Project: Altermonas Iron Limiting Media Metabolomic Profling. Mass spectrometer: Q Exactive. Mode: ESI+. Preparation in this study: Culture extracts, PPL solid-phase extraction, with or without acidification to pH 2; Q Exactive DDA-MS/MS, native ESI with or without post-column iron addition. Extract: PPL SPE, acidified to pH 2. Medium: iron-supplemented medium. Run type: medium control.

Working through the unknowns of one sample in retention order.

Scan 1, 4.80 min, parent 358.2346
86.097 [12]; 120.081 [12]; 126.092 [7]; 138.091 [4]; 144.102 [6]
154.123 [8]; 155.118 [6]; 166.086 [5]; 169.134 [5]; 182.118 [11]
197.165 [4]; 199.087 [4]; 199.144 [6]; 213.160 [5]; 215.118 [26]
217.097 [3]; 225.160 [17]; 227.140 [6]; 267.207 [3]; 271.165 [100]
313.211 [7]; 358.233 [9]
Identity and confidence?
Assigned ions: 271.165 C13H23N2O4+, 225.160 C12H21N2O2+. Ion formula probably C17H32N3O5+. Estimated probability 0.86.

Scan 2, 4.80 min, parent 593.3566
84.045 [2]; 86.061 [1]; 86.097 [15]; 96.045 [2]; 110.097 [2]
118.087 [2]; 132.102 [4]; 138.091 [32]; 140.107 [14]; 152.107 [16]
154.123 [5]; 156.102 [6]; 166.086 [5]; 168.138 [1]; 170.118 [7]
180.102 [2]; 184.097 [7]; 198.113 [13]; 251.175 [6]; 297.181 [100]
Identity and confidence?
Possibly a dimer of the ion at 297.181. Fragments with one fitting formula: 170.118 C9H16NO2+, 152.107 C9H14NO+, 140.107 C8H14NO+, 138.091 C8H12NO+, 86.097 C5H12N+. Possible markers: 86.097 (leucine or isoleucine immonium).

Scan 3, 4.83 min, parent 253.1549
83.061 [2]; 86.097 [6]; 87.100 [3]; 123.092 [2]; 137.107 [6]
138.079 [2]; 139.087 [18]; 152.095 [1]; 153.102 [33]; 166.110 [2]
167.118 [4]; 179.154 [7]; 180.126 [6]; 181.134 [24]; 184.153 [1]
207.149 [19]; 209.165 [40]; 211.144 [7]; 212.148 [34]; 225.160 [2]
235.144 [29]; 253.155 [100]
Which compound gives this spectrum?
Losses from the precursor: H2O to 235.144, CO2 to 209.165, CH2O2 to 207.149, C2H2O3 to 179.154. Ion formula probably C13H21N2O3+. This ion alone may not settle the call. Estimated probability 0.88.

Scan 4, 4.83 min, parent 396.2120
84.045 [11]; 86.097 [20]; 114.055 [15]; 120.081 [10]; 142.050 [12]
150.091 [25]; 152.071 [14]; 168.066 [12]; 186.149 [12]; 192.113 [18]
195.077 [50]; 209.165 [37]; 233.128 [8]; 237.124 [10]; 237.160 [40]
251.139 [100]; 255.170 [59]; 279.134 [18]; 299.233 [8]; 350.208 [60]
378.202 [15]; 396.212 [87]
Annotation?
Losses from the precursor: H2O to 378.202. Fragments with one fitting formula: 168.066 C8H10NO3+, 152.071 C8H10NO2+, 150.091 C9H12NO+, 114.055 C5H8NO2+, 86.097 C5H12N+. Possible markers: 86.097 (leucine or isoleucine immonium). Tentative formulas, best first: C19H30N3O6+, score 0.46.

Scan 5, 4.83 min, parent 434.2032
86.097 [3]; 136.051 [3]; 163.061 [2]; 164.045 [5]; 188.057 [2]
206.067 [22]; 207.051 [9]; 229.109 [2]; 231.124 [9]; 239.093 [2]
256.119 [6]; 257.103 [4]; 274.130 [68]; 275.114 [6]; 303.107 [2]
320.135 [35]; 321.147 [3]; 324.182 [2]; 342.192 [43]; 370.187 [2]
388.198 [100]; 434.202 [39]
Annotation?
Losses from the precursor: CH2O2 to 388.198.

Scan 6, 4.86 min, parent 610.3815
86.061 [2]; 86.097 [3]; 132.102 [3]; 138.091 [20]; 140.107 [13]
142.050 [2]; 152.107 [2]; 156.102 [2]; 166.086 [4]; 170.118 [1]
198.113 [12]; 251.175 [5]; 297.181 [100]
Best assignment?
Fragments with one fitting formula: 140.107 C8H14NO+, 138.091 C8H12NO+.

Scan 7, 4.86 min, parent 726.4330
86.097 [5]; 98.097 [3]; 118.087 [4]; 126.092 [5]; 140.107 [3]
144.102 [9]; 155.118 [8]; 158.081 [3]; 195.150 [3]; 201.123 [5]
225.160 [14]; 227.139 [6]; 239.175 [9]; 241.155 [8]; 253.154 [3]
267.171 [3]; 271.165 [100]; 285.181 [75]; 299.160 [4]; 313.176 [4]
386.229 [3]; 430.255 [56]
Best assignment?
Fragments with one fitting formula: 155.118 C8H15N2O+, 144.102 C7H14NO2+, 126.092 C7H12NO+. Tentative formulas, best first: C40H60N3O9+, score 0.11.

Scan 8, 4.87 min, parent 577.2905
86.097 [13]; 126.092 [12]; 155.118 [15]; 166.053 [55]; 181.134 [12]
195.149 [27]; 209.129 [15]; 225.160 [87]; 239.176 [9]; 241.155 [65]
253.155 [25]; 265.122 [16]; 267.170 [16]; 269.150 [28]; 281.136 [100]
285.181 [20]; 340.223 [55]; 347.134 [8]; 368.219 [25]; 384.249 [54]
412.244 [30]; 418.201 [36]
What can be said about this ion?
Fragments with one fitting formula: 155.118 C8H15N2O+, 126.092 C7H12NO+, 86.097 C5H12N+. Tentative formulas, best first: C33H41N2O7+, score 0.13.

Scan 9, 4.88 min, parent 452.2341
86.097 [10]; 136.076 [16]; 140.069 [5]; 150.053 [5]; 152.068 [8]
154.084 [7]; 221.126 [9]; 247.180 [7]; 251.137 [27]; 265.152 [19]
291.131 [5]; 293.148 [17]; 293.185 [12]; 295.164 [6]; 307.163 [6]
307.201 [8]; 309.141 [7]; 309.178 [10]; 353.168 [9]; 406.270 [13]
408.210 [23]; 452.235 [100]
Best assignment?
Fragments with one fitting formula: 136.076 C8H10NO+, 86.097 C5H12N+. Possible markers: 136.076 (tyrosine immonium), 86.097 (leucine or isoleucine immonium).

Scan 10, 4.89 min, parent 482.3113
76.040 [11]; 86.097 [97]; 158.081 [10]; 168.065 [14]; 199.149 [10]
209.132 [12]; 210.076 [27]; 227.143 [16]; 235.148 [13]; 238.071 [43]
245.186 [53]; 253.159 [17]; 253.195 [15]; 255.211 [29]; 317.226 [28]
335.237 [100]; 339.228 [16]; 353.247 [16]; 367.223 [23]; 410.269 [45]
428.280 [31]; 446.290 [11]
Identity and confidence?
Losses from the precursor: 2 H2O to 446.290, 3 H2O to 428.280. C26H44NO7+; most likely C26H43NO7 as [M+H]+. No structure assigned. Likely class: Steroids and steroid derivatives. Estimated probability 0.76.

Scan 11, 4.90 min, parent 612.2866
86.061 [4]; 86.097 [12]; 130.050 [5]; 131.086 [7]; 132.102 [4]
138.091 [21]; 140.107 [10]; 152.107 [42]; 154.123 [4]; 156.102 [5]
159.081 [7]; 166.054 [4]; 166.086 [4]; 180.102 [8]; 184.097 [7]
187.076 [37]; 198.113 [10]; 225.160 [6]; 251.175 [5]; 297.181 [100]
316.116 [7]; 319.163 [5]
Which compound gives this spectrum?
Fragments with one fitting formula: 152.107 C9H14NO+, 140.107 C8H14NO+, 138.091 C8H12NO+, 131.086 C10H11+, 86.097 C5H12N+.

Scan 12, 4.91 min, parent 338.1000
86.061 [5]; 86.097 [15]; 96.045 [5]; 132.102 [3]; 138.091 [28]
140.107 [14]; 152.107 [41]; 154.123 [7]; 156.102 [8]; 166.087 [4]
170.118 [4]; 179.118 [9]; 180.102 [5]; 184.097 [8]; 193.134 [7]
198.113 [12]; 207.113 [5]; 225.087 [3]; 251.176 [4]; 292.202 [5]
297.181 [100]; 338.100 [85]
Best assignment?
Ion formula C17H17NNaO5+; adduct and structure open. This ion alone may not settle the call.

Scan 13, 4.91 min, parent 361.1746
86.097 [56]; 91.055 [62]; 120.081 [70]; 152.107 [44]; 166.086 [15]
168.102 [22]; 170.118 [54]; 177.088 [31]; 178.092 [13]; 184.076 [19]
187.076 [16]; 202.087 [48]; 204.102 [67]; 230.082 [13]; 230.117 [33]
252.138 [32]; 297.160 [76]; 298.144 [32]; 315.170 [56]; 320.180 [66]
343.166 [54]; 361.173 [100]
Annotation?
Losses from the precursor: CH2O2 to 315.170, CH2O2 + H2O to 297.160. Fragments with one fitting formula: 170.118 C9H16NO2+, 152.107 C9H14NO+, 120.081 C8H10N+, 91.055 C7H7+, 86.097 C5H12N+. Possible markers: 120.081 (phenylalanine immonium), 91.055 (benzyl or tropylium). Tentative formulas, best first: C19H25N2O5+, score 0.49.

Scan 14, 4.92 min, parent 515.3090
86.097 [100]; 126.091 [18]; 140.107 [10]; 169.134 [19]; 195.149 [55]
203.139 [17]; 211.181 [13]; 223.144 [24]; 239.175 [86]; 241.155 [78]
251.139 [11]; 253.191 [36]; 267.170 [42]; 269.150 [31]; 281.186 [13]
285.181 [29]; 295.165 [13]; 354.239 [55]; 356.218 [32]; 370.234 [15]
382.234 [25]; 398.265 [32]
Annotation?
Fragments with one fitting formula: 169.134 C9H17N2O+, 140.107 C8H14NO+, 126.091 C7H12NO+, 86.097 C5H12N+. Possible markers: 86.097 (leucine or isoleucine immonium).

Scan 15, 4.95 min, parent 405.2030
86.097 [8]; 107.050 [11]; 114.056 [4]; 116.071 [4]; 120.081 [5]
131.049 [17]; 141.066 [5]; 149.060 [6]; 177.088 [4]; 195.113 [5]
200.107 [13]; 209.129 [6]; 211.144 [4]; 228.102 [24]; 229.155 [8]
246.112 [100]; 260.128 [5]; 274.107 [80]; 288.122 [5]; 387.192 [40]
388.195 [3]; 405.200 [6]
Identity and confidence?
Losses from the precursor: H2O to 387.192. Ion formula probably C21H29N2O6+. Estimated probability 0.60.

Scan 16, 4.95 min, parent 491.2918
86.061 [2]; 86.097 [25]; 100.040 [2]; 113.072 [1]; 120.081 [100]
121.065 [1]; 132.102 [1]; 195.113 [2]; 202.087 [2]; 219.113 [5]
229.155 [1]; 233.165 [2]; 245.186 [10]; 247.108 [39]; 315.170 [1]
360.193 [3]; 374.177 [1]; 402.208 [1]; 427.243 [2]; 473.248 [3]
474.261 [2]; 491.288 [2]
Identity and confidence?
Fragments with one fitting formula: 120.081 C8H10N+, 86.097 C5H12N+. Possible markers: 120.081 (phenylalanine immonium), 86.097 (leucine or isoleucine immonium). Tentative formulas, best first: C30H39N2O4+, score 0.16.

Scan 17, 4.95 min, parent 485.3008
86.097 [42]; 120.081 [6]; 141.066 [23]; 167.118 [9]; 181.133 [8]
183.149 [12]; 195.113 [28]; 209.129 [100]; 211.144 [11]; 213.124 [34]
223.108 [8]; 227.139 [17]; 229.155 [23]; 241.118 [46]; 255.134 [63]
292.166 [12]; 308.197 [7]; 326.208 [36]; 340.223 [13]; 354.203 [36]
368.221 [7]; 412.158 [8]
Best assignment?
Fragments with one fitting formula: 167.118 C9H15N2O+, 141.066 C6H9N2O2+, 120.081 C8H10N+, 86.097 C5H12N+. Possible markers: 86.097 (leucine or isoleucine immonium). Tentative formulas, best first: C28H41N2O5+, score 0.34.

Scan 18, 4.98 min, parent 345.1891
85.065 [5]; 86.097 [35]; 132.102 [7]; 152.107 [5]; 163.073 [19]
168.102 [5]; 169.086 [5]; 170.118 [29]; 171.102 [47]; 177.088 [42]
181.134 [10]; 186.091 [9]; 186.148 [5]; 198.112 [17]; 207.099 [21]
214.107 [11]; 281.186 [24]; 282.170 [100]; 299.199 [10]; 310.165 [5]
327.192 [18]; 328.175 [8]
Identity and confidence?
Fragments with one fitting formula: 171.102 C9H15O3+, 170.118 C9H16NO2+, 152.107 C9H14NO+, 132.102 C6H14NO2+, 86.097 C5H12N+. Possible markers: 86.097 (leucine or isoleucine immonium).

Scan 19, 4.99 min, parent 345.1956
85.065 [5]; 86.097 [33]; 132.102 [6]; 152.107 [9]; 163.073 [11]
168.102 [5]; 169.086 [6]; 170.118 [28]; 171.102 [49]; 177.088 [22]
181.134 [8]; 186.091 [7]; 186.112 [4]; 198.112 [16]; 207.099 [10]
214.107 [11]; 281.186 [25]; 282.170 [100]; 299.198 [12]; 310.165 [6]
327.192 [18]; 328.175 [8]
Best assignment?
Fragments with one fitting formula: 171.102 C9H15O3+, 170.118 C9H16NO2+, 152.107 C9H14NO+, 132.102 C6H14NO2+, 86.097 C5H12N+. Possible markers: 86.097 (leucine or isoleucine immonium).

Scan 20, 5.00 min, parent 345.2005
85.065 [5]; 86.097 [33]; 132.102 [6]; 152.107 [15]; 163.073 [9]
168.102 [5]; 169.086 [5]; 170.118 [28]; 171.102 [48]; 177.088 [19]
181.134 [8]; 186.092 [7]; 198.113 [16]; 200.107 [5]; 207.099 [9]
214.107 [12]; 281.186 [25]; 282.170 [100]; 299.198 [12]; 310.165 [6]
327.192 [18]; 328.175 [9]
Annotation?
Ion formula probably C16H29N2O6+. This ion alone may not settle the call. Estimated probability 0.56.

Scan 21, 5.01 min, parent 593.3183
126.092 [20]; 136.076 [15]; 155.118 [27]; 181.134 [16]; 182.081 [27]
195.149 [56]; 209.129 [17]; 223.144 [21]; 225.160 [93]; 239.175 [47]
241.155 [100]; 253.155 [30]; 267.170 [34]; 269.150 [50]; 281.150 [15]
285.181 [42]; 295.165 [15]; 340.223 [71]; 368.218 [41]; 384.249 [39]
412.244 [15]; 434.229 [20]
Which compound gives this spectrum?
Ion formula probably C29H45N4O9+. This scan alone may not settle the call. Estimated probability 0.72.

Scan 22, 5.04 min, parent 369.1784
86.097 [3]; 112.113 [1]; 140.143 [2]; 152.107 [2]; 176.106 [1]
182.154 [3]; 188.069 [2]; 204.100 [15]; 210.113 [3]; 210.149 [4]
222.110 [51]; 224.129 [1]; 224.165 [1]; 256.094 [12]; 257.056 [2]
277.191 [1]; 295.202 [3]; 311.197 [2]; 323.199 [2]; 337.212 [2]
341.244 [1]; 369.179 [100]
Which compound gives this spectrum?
Tentatively CCCC(=O)N1CCCCC1C(=O)NC(Cc1ccccc1)C(=O)O or a related isomer (C19H26N2O4, [M+Na]+). Likely class: Carboxylic acids and derivatives. Estimated probability 0.51.
